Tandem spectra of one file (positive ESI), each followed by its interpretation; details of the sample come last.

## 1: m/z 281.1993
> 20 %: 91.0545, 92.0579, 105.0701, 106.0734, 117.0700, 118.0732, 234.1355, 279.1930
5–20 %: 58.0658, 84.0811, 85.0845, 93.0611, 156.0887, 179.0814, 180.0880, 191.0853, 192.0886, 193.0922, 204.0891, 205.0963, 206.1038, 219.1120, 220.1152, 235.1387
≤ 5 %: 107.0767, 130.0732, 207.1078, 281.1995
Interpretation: Fragments with one fitting formula: 117.0700 C9H9+, 105.0701 C8H9+, 91.0545 C7H7+, 84.0811 C5H10N+, 58.0658 C3H8N+. Commonly read as 91.0545 (benzyl or tropylium), though other structures fit. No formula scored well. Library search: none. It comes off at 155 s.

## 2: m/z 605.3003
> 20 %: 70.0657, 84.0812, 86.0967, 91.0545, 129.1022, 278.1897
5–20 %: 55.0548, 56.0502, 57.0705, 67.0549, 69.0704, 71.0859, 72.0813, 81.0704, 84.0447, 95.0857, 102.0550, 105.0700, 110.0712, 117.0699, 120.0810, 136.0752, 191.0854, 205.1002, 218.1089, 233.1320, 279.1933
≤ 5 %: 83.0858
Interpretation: Fragments with one fitting formula: 129.1022 C6H13N2O+, 120.0810 C8H10N+, 117.0699 C9H9+, 110.0712 C5H8N3+, 105.0700 C8H9+, 102.0550 C4H8NO2+, 95.0857 C7H11+, 91.0545 C7H7+, 86.0967 C5H12N+, 84.0812 C5H10N+, 84.0447 C4H6NO+, 81.0704 C6H9+, 72.0813 C4H10N+, 71.0859 C5H11+, 70.0657 C4H8N+, 69.0704 C5H9+, 67.0549 C5H7+, 57.0705 C4H9+, 55.0548 C4H7+. Commonly read as 110.0712 (histidine immonium), 91.0545 (benzyl or tropylium), 84.0812 (lysine or pipecolate immonium), though other structures fit. No formula scored well. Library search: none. It comes off at 159 s.

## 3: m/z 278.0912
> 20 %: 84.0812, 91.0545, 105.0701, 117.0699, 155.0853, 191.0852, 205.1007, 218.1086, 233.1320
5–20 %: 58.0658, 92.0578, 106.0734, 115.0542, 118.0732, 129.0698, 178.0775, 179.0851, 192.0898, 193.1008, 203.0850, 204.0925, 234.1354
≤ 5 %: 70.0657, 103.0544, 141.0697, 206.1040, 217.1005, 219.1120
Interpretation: Fragments with one fitting formula: 129.0698 C10H9+, 117.0699 C9H9+, 115.0542 C9H7+, 105.0701 C8H9+, 91.0545 C7H7+, 84.0812 C5H10N+. Commonly read as 91.0545 (benzyl or tropylium), 84.0812 (lysine or pipecolate immonium), though other structures fit. No formula scored well. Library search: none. It comes off at 156 s.

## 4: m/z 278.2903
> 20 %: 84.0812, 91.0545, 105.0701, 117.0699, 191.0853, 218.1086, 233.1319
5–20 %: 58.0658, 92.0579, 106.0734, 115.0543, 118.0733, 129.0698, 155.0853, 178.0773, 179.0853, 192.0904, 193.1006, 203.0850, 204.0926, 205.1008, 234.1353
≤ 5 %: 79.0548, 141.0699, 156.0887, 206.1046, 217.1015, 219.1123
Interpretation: Fragments with one fitting formula: 58.0658 C3H8N+. No formula scored well. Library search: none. It comes off at 157 s.

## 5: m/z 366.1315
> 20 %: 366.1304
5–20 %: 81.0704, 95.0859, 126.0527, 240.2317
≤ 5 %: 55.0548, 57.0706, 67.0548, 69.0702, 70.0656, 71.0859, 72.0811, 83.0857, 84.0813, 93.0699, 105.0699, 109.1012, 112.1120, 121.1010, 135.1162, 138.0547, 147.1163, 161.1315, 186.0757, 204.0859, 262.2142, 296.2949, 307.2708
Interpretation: Ion formula probably C19H21NNaO5+. (p = 0.53). It comes off at 164 s.
Peak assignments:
  55.0548: C4H7+
  57.0706: C4H9+
  67.0548: C5H7+
  69.0702: C5H9+
  70.0656: C4H8N+
  71.0859: C5H11+
  72.0811: C4H10N+
  81.0704: C6H9+
  83.0857: C6H11+
  84.0813: C5H10N+
  93.0699: C7H9+
  95.0859: C7H11+
  105.0699: C8H9+
  109.1012: C8H13+
  112.1120: C7H14N+
  121.1010: C9H13+
  126.0527: C4H9NNaO2+
  135.1162: C10H15+
  138.0547: C7H8NO2+
  147.1163: C11H15+
  186.0757: C8H12NO4+
  366.1304: precursor

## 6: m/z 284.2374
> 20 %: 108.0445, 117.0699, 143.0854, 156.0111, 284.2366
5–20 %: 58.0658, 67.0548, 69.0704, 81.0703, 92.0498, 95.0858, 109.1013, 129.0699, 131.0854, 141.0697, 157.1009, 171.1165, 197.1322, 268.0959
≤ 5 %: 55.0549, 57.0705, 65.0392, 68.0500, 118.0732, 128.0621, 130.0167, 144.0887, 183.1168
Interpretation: Likely formula C20H29N ([M+H]+, ion C20H30N+). (p = 0.85). It comes off at 163 s.
Peak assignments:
  55.0549: C4H7+
  57.0705: C4H9+
  58.0658: C3H8N+
  65.0392: C5H5+
  67.0548: C5H7+
  68.0500: C4H6N+
  69.0704: C5H9+
  81.0703: C6H9+
  92.0498: C6H6N+
  95.0858: C7H11+
  109.1013: C8H13+
  117.0699: C9H9+
  129.0699: C10H9+
  131.0854: C10H11+
  141.0697: C11H9+
  143.0854: C11H11+
  157.1009: C12H13+
  171.1165: C13H15+
  183.1168: C14H15+
  197.1322: C15H17+ (loss of C5H13N)
  284.2366: precursor
Chance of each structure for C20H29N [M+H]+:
  CN(C)CCC=C1c2ccccc2CCC2CCCCC12 0.28
  something else 0.72

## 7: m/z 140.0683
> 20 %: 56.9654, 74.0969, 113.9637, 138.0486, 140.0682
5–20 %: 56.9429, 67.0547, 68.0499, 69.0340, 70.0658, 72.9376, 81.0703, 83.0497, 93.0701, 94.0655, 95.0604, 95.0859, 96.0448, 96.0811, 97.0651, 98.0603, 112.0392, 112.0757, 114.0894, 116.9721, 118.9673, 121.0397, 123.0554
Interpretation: Ion formula probably C5H11NNaO2+. This spectrum alone may not be enough to confirm it. Some main peaks are unassigned, so the spectrum may be mixed. It comes off at 158 s.

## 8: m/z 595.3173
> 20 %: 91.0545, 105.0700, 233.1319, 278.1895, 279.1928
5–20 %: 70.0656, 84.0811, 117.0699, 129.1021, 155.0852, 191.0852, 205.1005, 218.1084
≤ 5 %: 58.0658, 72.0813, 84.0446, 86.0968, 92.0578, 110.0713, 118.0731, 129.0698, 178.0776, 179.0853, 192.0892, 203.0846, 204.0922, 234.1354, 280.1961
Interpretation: Fragments with one fitting formula: 129.1021 C6H13N2O+, 117.0699 C9H9+, 105.0700 C8H9+, 91.0545 C7H7+, 84.0811 C5H10N+, 70.0656 C4H8N+. Commonly read as 91.0545 (benzyl or tropylium), 84.0811 (lysine or pipecolate immonium), though other structures fit. No formula scored well. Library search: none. It comes off at 156 s.

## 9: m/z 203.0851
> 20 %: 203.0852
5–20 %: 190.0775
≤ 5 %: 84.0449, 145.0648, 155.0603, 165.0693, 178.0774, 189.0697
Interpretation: Ion formula probably C16H11+. Possibly formed in the source. (p = 0.81). It comes off at 155 s.
Peak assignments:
  165.0693: C13H9+ (loss of C3H2)
  178.0774: C14H10+•
  189.0697: C15H9+ (loss of CH2)
  190.0775: C15H10+•
  203.0852: precursor

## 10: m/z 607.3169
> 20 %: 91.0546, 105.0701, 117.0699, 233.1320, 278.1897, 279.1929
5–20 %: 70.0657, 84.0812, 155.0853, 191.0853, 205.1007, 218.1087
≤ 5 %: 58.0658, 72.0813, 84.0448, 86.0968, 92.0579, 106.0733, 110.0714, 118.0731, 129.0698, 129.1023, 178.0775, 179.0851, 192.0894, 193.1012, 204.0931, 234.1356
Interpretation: Fragments with one fitting formula: 155.0853 C12H11+, 117.0699 C9H9+, 105.0701 C8H9+, 91.0546 C7H7+, 84.0812 C5H10N+, 70.0657 C4H8N+. Commonly read as 91.0546 (benzyl or tropylium), though other structures fit. Tentative formulas, best first: C30H47N4O7S+, score 0.12. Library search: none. It comes off at 155 s.

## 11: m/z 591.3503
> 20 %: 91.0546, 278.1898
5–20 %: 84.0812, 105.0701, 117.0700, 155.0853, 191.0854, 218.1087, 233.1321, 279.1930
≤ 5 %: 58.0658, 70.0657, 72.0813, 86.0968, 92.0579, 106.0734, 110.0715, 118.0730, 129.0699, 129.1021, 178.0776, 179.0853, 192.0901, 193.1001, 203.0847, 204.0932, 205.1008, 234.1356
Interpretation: Fragments with one fitting formula: 117.0700 C9H9+, 105.0701 C8H9+, 91.0546 C7H7+, 84.0812 C5H10N+. Commonly read as 91.0546 (benzyl or tropylium), though other structures fit. No formula scored well. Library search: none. It comes off at 155 s.

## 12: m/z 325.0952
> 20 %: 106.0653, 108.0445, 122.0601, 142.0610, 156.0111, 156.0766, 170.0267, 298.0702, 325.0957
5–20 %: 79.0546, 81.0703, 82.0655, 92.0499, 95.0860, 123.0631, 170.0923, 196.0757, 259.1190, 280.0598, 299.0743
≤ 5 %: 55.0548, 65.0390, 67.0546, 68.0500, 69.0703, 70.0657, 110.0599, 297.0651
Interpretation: Fragments with one fitting formula: 170.0923 C7H12N3O2+, 156.0766 C6H10N3O2+, 142.0610 C5H8N3O2+, 122.0601 C7H8NO+, 110.0599 C6H8NO+, 108.0445 C6H6NO+, 106.0653 C7H8N+, 95.0860 C7H11+, 92.0499 C6H6N+, 82.0655 C5H8N+, 81.0703 C6H9+, 79.0546 C6H7+, 70.0657 C4H8N+, 69.0703 C5H9+, 68.0500 C4H6N+, 67.0546 C5H7+, 65.0390 C5H5+, 55.0548 C4H7+. No formula scored well. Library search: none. It comes off at 157 s.

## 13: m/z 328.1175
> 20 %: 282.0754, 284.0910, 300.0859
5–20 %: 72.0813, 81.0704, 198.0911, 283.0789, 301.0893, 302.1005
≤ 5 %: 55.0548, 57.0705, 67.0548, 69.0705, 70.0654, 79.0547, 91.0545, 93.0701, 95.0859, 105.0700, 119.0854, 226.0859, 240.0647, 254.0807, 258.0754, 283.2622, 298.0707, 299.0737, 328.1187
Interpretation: Ion formula probably C18H18NO5+. This ion alone may not settle the call. It comes off at 158 s.

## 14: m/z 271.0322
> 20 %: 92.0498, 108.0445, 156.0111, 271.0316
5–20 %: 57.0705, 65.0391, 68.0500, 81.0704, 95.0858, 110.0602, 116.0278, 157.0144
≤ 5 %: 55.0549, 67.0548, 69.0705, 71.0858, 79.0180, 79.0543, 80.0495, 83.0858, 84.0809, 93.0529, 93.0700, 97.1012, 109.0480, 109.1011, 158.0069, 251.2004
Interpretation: [M+H]+ of C9H10N4O2S2; best candidate, uncertain: sulfamethizole, Cc1nnc(NS(=O)(=O)c2ccc(N)cc2)s1. Class: Benzene and substituted derivatives. (p = 0.54). It comes off at 159 s.
Peak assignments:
  65.0391: C5H5+
  67.0548: C5H7+
  68.0500: C4H6N+
  69.0705: C5H9+
  81.0704: C6H9+
  92.0498: C6H6N+
  95.0858: C7H11+
  108.0445: C6H6NO+
  110.0602: C6H8NO+
  116.0278: C3H6N3S+
  156.0111: C6H6NO2S+
  271.0316: precursor
Chance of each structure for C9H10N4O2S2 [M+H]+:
  sulfamethizole, Cc1nnc(NS(=O)(=O)c2ccc(N)cc2)s1 0.54
  something else 0.46

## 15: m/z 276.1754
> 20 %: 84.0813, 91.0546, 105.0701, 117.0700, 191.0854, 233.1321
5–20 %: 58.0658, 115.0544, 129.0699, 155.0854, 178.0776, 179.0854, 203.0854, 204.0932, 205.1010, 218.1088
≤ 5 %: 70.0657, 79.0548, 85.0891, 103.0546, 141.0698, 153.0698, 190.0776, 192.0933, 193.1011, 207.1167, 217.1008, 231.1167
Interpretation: Likely formula C20H21N ([M+H]+, ion C20H22N+). Class: Dibenzocycloheptenes. (p = 0.80). It comes off at 153 s.
Peak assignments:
  58.0658: C3H8N+
  84.0813: C5H10N+
  91.0546: C7H7+
  105.0701: C8H9+
  115.0544: C9H7+
  117.0700: C9H9+
  129.0699: C10H9+
  155.0854: C12H11+
  179.0854: C14H11+ (loss of C6H11N)
  191.0854: C15H11+ (loss of C5H11N)
  203.0854: C16H11+ (loss of C4H11N)
  205.1010: C16H13+ (loss of C4H9N)
  218.1088: C17H14+•
  233.1321: C18H17+ (loss of C2H5N)

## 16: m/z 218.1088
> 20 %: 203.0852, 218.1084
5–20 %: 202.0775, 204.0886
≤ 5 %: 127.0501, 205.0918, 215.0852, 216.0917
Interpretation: Tentative formulas, best first: C12H13FN3+, score 0.57. The first would be C12H12FN3 as [M+H]+. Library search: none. It comes off at 155 s.

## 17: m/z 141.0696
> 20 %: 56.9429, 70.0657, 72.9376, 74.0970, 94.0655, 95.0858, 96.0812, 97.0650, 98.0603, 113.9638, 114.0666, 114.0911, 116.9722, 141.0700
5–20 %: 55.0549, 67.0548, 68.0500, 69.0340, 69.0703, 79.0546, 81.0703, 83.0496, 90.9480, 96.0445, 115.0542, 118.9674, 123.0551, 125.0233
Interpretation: Fragments with one fitting formula: 115.0542 C9H7+, 79.0546 C6H7+, 67.0548 C5H7+. No formula scored well. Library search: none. It comes off at 157 s.

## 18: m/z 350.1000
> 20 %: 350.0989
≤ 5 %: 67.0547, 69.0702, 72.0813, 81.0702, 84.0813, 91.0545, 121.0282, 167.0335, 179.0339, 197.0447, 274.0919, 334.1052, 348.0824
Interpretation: Ion formula probably C18H17NNaO5+. (p = 0.55). It comes off at 157 s.
Peak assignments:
  67.0547: C5H7+
  69.0702: C5H9+
  72.0813: C4H10N+
  81.0702: C6H9+
  84.0813: C5H10N+
  91.0545: C7H7+
  121.0282: C7H5O2+
  167.0335: C8H7O4+
  179.0339: C9H7O4+
  197.0447: C9H9O5+
  350.0989: precursor

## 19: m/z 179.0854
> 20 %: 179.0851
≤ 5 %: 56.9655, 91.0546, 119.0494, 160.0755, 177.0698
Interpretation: Ion formula probably C14H11+. It comes off at 155 s.

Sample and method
Instrument: Q Exactive Plus
This injection: method: C8 reverse phase, positive mode ddMS2, Q Exactive Plus; run type: standard
Title: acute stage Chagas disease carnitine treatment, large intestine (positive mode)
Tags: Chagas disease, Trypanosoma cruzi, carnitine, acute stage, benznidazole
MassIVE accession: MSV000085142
